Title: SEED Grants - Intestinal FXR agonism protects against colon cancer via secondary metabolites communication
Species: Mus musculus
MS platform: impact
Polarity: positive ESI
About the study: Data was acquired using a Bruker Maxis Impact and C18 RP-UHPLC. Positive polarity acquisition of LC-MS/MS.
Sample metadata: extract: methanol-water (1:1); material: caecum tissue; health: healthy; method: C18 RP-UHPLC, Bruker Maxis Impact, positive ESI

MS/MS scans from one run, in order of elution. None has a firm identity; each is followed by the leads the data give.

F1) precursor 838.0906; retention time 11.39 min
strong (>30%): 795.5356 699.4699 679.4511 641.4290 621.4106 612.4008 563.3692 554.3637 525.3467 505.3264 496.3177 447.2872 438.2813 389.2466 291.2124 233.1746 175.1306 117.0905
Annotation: By mass alone: 117.0905 C6H13O2+. No confident formula. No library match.

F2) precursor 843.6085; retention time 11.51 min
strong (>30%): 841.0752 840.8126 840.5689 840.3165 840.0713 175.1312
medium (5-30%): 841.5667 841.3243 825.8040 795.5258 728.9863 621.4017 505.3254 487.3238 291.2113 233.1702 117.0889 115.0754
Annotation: By mass alone: 115.0754 C6H11O2+. No confident formula. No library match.

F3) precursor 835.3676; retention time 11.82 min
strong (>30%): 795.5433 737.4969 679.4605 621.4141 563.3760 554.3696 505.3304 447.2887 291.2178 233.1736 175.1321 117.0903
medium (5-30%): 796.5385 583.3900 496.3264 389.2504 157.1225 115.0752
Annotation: By mass alone: 157.1225 C9H17O2+, 115.0752 C6H11O2+. No confident formula. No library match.
